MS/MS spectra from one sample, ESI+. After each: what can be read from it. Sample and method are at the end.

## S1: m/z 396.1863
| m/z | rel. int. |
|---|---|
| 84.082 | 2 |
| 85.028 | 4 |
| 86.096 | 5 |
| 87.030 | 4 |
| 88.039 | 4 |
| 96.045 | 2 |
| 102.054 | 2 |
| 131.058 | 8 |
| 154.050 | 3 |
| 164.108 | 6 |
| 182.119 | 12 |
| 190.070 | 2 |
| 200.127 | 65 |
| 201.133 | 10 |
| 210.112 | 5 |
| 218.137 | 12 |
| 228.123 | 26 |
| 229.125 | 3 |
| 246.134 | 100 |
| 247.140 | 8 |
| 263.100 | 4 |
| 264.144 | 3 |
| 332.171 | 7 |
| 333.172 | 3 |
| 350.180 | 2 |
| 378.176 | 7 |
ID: Likely formula C16H29NO10 ([M+H]+, ion C16H30NO10+). Confidence 0.80. Retention time: 0.9 min.
Annotated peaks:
- 378.176 C16H28NO9+ loss of H2O
- 332.171 C15H26NO7+ loss of CH2O2 + H2O
- 246.134 C11H20NO5+
- 228.123 C11H18NO4+
- 210.112 C11H16NO3+
- 200.127 C10H18NO3+
- 164.108 C10H14NO+
- 86.096 C5H12N+
- 85.028 C4H5O2+

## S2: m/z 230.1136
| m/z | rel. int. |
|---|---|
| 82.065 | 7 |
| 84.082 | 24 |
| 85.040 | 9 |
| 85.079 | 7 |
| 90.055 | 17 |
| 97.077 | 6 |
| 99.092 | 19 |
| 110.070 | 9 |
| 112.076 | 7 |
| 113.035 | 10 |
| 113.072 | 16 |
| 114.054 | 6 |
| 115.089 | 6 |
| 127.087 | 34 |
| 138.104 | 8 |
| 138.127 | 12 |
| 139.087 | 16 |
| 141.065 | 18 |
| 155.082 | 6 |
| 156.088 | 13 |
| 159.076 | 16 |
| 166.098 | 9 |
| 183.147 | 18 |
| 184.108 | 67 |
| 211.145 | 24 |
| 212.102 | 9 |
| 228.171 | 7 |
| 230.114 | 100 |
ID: Likely formula C9H15N3O4 ([M+H]+, ion C9H16N3O4+). Confidence 0.76. Retention time: 0.9 min.
Structure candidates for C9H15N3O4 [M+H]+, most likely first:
- 0.10 C=C(NC(=O)C(C)N)C(=O)NC(C)C(=O)O (in silico)
- 0.90 other
Annotated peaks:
- 230.114 precursor
- 212.102 C9H14N3O3+ loss of H2O
- 184.108 C8H14N3O2+ loss of CH2O2
- 166.098 C8H12N3O+ loss of CH2O2 + H2O
- 159.076 C6H11N2O3+ loss of C3H5NO
- 155.082 C7H11N2O2+ loss of C2H5NO2
- 141.065 C6H9N2O2+ loss of C3H7NO2
- 139.087 C7H11N2O+ loss of C2H5NO3
- 127.087 C6H11N2O+
- 114.054 C5H8NO2+
- 113.072 C5H9N2O+
- 113.035 C4H5N2O2+
- 112.076 C6H10NO+
- 99.092 C5H11N2+
- 90.055 C3H8NO2+
- 85.040 C3H5N2O+
- 84.082 C5H10N+
- 82.065 C5H8N+

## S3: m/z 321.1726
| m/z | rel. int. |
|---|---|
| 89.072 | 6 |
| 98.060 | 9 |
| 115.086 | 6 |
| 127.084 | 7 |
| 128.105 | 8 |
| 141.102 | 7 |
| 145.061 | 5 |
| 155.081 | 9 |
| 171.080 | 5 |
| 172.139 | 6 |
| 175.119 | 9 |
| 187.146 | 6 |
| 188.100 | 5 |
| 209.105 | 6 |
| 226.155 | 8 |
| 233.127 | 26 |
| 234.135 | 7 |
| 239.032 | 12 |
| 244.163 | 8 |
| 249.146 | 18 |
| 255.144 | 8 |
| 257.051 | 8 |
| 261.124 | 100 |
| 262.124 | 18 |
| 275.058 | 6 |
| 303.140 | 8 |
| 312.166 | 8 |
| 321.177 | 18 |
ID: Low-mass fragments fit 115.086 C5H11N2O+, 98.060 C5H8NO+. No confident formula. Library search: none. Retention time: 1.0 min.

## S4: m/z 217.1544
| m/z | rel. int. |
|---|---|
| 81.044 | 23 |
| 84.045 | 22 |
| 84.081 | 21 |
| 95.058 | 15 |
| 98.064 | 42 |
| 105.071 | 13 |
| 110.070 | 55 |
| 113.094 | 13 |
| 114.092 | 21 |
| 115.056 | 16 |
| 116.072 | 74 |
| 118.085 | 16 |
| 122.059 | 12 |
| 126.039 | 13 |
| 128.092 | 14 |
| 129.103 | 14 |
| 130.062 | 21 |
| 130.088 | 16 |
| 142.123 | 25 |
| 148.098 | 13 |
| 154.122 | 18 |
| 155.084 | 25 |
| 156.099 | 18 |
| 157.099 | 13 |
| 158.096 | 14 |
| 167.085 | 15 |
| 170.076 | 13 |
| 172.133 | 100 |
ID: Tentative composition C10H21N2O3+. Much of the strong signal is not assigned to this ion. Retention time: 1.0 min.

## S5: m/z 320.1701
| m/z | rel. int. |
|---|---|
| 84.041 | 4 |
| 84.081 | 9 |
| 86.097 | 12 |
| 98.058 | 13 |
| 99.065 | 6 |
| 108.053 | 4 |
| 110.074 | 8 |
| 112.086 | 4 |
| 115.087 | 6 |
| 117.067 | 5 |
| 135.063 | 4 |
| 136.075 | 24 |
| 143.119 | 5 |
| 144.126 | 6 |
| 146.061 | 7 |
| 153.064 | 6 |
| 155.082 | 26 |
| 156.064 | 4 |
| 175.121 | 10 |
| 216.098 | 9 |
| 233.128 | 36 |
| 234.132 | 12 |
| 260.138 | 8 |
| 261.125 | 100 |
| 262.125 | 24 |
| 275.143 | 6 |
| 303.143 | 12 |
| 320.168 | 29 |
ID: Tentatively N=C(N)NCCCC1NC(=O)C(Cc2ccc(O)cc2)NC1=O or a related isomer (C15H21N5O3, [M+H]+). Confidence 0.63. Retention time: 1.0 min.
Structure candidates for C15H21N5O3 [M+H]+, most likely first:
- 0.63 N=C(N)NCCCC1NC(=O)C(Cc2ccc(O)cc2)NC1=O
- 0.37 other
Annotated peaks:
- 261.125 C14H17N2O3+ loss of CH5N3
- 260.138 C14H18N3O2+ loss of CH4N2O
- 233.128 C13H17N2O2+ loss of C2H5N3O
- 155.082 C7H11N2O2+
- 143.119 C7H15N2O+
- 136.075 C8H10NO+
- 117.067 C4H9N2O2+
- 115.087 C5H11N2O+
- 86.097 C5H12N+
- 84.081 C5H10N+

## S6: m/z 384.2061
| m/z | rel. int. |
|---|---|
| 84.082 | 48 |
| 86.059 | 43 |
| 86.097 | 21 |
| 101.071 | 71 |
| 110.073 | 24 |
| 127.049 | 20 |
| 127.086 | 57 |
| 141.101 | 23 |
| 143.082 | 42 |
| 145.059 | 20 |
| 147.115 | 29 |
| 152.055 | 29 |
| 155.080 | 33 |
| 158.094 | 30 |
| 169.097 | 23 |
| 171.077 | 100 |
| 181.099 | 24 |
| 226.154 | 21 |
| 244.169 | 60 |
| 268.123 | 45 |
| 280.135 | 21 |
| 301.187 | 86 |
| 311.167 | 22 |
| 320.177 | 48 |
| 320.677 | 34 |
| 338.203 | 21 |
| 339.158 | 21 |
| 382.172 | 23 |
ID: Low-mass fragments fit 101.071 C4H9N2O+, 86.059 C4H8NO+. No confident formula. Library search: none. Retention time: 1.0 min.

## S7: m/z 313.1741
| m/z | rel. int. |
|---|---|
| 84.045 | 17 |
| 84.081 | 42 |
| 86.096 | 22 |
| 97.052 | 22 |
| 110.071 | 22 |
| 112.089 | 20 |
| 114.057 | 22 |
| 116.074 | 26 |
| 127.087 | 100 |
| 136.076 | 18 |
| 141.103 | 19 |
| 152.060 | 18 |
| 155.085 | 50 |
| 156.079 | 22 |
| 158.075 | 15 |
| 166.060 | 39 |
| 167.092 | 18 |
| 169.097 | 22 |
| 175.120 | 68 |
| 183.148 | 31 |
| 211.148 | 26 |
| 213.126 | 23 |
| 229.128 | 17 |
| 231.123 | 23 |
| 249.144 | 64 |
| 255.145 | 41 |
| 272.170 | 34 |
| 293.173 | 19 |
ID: Low-mass fragments fit 155.085 C12H11+, 136.076 C8H10NO+, 127.087 C6H11N2O+, 110.071 C5H8N3+, 86.096 C5H12N+, 84.081 C5H10N+, 84.045 C4H6NO+. Often a marker: 136.076 (tyrosine immonium), 110.071 (histidine immonium), 86.096 (leucine or isoleucine immonium); isomers are possible. No confident formula. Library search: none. Retention time: 1.0 min.

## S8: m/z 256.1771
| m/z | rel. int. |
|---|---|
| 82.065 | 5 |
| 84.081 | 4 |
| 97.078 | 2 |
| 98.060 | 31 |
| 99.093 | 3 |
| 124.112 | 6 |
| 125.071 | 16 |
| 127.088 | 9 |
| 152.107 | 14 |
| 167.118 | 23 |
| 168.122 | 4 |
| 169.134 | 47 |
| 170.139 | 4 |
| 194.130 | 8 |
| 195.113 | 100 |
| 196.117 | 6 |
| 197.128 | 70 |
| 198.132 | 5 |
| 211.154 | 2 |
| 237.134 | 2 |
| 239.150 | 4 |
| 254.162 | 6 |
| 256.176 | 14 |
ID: Tentative composition C11H22N5O2+. Class: Carboxylic acids and derivatives. Confidence 0.67. Retention time: 1.0 min.
Structure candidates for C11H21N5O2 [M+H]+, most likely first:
- 0.16 CC(C)C1NC(=O)C(CCCNC(=N)N)NC1=O (in silico)
- 0.84 other
Annotated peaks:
- 256.176 precursor
- 239.150 C11H19N4O2+ loss of NH3
- 197.128 C10H17N2O2+ loss of CH5N3
- 195.113 C10H15N2O2+ loss of CH7N3
- 194.130 C10H16N3O+ loss of CH6N2O
- 169.134 C9H17N2O+ loss of C2H5N3O
- 167.118 C9H15N2O+ loss of C2H7N3O
- 152.107 C9H14NO+
- 125.071 C6H9N2O+
- 124.112 C8H14N+
- 98.060 C5H8NO+
- 84.081 C5H10N+
- 82.065 C5H8N+

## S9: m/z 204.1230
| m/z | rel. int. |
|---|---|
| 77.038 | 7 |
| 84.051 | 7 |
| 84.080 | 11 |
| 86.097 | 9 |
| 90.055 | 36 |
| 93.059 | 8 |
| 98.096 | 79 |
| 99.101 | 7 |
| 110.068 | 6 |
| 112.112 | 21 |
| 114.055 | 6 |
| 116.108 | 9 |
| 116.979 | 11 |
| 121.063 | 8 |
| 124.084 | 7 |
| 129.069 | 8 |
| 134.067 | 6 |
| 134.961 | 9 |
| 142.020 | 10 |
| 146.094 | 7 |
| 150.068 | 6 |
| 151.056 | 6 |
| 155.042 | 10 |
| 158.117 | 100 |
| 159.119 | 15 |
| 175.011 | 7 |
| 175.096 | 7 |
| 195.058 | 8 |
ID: Ion formula C9H18NO4+; adduct and structure open. Class: Carboxylic acids and derivatives. A better scan would help confirm this. Confidence 0.98. Retention time: 1.0 min.
Annotated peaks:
- 175.096 C8H15O4+ loss of CH3N
- 158.117 C8H16NO2+ loss of CH2O2
- 114.055 C5H8NO2+ loss of C4H10O2
- 112.112 C7H14N+ loss of C2H4O4
- 98.096 C6H12N+
- 90.055 C3H8NO2+
- 86.097 C5H12N+
- 84.080 C5H10N+
- 77.038 C6H5+

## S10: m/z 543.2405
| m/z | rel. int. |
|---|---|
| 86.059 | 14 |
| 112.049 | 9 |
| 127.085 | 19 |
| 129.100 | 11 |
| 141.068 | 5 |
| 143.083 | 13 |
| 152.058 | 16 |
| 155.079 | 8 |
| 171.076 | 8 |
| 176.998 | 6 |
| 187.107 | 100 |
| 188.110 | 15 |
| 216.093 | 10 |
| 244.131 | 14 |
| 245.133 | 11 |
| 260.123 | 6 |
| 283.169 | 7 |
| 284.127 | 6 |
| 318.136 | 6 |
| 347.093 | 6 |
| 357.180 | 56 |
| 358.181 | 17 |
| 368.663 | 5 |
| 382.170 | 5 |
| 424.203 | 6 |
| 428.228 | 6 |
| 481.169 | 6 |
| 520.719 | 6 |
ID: Likely formula C22H34N6O10 ([M+H]+, ion C22H35N6O10+). A better scan would help confirm this. Confidence 0.84. Retention time: 1.0 min.
Annotated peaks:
- 481.169 C19H25N6O9+ loss of C3H10O
- 424.203 C15H30N5O9+
- 357.180 C20H25N2O4+
- 347.093 C10H15N6O8+
- 187.107 C8H15N2O3+
- 171.076 C7H11N2O3+
- 152.058 C7H8N2O2+•
- 86.059 C4H8NO+

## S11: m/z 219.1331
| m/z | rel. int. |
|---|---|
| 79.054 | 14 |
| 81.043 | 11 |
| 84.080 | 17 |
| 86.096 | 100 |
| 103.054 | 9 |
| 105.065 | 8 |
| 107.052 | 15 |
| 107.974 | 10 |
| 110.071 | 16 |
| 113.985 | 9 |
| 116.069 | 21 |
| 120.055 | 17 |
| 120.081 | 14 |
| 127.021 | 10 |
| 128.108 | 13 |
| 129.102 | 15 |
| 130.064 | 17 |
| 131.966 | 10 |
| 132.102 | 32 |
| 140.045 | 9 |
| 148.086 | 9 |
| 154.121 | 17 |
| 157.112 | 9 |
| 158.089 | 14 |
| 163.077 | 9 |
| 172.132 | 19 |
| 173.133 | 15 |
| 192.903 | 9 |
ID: Ion formula C9H19N2O4+; adduct and structure open. A better scan would help confirm this. Retention time: 1.1 min.

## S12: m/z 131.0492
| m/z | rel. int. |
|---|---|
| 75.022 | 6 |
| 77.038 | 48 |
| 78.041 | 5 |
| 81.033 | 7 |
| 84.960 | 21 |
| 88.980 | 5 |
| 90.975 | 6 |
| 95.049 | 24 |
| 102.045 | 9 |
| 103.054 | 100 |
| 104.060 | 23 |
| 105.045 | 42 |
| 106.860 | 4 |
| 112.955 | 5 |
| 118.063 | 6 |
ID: Ion formula C9H7O+; adduct and structure open. A better scan would help confirm this. Confidence 0.98. Retention time: 1.1 min.
Annotated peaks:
- 103.054 C8H7+ loss of CO
- 81.033 C5H5O+ loss of C4H2
- 77.038 C6H5+ loss of C3H2O

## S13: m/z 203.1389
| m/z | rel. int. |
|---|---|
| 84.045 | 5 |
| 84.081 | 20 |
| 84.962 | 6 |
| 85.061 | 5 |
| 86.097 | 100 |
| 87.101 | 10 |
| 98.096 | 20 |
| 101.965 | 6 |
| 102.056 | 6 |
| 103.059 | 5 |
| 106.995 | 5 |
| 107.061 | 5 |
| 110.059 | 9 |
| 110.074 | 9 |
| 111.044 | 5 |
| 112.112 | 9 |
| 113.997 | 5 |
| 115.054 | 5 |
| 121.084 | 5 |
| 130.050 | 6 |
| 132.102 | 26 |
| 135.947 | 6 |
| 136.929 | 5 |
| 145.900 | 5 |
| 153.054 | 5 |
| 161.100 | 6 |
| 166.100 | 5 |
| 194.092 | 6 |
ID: Likely formula C9H18N2O3 ([M+H]+, ion C9H19N2O3+). Class: Carboxylic acids and derivatives. Confidence 0.87. Retention time: 1.1 min.
Structure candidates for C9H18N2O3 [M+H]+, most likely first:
- 0.14 Ala-Ile, CCC(C)C(NC(=O)C(C)N)C(=O)O
- 0.04 Leu-ala, CC(C)CC(N)C(=O)NC(C)C(=O)O
- 0.04 Ala-Leu, CC(C)CC(NC(=O)C(C)N)C(=O)O
- 0.78 other
Annotated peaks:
- 132.102 C6H14NO2+ loss of C3H5NO
- 130.050 C5H8NO3+ loss of C4H11N
- 112.112 C7H14N+ loss of C2H5NO3
- 111.044 C6H7O2+ loss of C3H12N2O
- 110.059 C6H8NO+ loss of C3H11NO2
- 107.061 C6H7N2+ loss of C3H12O3
- 98.096 C6H12N+
- 86.097 C5H12N+
- 84.081 C5H10N+
- 84.045 C4H6NO+

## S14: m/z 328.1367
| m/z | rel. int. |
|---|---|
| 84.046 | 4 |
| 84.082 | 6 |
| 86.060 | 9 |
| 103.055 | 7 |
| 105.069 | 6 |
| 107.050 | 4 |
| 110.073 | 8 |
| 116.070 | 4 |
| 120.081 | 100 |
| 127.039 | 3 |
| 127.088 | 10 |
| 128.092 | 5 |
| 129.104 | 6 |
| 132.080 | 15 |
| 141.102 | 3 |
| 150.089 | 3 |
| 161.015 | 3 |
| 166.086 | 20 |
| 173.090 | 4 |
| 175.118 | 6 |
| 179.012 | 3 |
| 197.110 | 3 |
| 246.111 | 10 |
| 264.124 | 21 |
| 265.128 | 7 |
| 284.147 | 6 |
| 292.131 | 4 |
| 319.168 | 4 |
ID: Tentative composition C19H22NO2S+. Confidence 0.53. Retention time: 1.1 min.
Annotated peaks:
- 284.147 C18H22NS+ loss of CO2
- 166.086 C9H12NO2+
- 132.080 C9H10N+
- 120.081 C8H10N+
- 116.070 C5H10NO2+
- 107.050 C7H7O+
- 103.055 C8H7+
- 86.060 C4H8NO+

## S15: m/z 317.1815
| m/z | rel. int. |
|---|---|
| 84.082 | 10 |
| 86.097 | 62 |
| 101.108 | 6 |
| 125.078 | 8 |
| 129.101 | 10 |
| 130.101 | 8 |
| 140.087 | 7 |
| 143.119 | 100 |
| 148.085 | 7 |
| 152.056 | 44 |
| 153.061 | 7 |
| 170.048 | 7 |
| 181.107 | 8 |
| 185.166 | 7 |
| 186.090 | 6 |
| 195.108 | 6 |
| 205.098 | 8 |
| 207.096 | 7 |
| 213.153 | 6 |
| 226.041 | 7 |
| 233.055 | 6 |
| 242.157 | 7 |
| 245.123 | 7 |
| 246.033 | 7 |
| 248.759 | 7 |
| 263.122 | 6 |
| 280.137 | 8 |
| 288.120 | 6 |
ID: Likely formula C13H24N4O5 ([M+H]+, ion C13H25N4O5+). A better scan would help confirm this. Confidence 0.83. Retention time: 1.2 min.
Structure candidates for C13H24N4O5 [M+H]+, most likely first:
- 0.14 Gly-Leu-Gln, CC(C)CC(NC(=O)CN)C(=O)NC(CCC(N)=O)C(=O)O
- 0.10 Gly-Ile-Gln, CCC(C)C(NC(=O)CN)C(=O)NC(CCC(N)=O)C(=O)O
- 0.76 other
Annotated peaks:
- 205.098 C11H13N2O2+
- 195.108 C5H15N4O4+
- 185.166 C10H21N2O+
- 181.107 C7H17O5+
- 152.056 C4H10NO5+
- 143.119 C7H15N2O+
- 101.108 C5H13N2+
- 86.097 C5H12N+

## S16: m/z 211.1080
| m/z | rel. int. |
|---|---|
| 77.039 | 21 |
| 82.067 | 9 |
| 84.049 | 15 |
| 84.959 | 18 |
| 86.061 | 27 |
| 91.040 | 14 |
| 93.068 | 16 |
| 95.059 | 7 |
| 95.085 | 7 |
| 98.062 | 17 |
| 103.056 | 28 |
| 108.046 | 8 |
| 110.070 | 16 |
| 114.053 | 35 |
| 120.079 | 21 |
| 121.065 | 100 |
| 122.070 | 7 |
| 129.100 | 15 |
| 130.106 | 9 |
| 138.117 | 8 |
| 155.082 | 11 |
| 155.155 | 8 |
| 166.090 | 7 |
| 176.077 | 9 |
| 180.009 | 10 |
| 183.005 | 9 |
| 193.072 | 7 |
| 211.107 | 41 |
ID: Likely formula C10H14N2O3 ([M+H]+, ion C10H15N2O3+). Retention time: 1.2 min.

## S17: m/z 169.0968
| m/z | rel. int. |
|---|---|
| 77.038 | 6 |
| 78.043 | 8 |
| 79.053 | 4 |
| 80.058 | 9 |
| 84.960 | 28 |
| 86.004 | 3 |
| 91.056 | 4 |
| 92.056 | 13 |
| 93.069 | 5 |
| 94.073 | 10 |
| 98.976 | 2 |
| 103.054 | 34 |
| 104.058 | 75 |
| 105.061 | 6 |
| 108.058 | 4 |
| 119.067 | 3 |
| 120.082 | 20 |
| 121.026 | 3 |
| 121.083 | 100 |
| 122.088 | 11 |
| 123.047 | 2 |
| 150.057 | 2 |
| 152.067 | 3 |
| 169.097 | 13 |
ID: Tentative composition C8H13N2O2+. Much of the strong signal is not assigned to this ion. Retention time: 1.2 min.

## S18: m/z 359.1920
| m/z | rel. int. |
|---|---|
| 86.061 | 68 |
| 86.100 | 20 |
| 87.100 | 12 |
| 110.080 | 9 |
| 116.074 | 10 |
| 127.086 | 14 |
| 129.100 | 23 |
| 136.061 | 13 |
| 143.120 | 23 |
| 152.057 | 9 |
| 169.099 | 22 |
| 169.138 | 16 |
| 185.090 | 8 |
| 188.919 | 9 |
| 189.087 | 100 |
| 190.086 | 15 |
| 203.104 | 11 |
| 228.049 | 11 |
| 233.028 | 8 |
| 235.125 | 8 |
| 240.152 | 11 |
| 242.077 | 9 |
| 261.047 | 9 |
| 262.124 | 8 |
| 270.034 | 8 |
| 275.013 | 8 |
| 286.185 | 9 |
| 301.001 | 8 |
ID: Tentative composition C15H27N4O6+. A better scan would help confirm this. Confidence 0.78. Retention time: 1.2 min.
Structure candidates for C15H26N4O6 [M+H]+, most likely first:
- 0.08 CCC(C)C(NC(=O)CNC(=O)CNC(=O)C(C)NC(C)=O)C(=O)O (in silico)
- 0.03 COC(=O)C(C)NC(=O)C(C)NC(=O)C(C)NC(=O)C(C)NC(C)=O
- 0.89 other
Annotated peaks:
- 242.077 C9H12N3O5+
- 228.049 C9H10NO6+
- 190.086 C11H12NO2+
- 189.087 C7H13N2O4+
- 136.061 C4H10NO4+
- 127.086 C6H11N2O+
- 86.061 C4H8NO+

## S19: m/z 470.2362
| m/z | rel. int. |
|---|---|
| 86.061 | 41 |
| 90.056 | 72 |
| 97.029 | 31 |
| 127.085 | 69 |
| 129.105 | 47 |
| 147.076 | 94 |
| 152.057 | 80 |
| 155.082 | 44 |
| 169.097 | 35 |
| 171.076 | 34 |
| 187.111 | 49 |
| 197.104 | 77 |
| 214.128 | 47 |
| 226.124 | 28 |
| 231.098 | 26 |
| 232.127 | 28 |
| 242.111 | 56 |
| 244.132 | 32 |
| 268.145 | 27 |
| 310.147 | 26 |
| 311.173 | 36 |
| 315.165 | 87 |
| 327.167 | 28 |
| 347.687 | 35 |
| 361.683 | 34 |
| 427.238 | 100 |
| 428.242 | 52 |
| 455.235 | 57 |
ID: Low-mass fragments fit 171.076 C7H11N2O3+, 147.076 C5H11N2O3+, 97.029 C5H5O2+, 86.061 C4H8NO+. No confident formula. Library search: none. Retention time: 1.2 min.

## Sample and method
MS platform: maXis
Study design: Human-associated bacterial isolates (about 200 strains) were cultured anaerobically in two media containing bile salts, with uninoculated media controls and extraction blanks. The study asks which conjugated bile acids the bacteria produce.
Extract: methanol
Strain: Prevotella sp. F0108
Method: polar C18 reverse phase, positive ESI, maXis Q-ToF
Time: 72 h anaerobic incubation
Run type: medium control
Medium: fecal culture medium with bile salts
Study: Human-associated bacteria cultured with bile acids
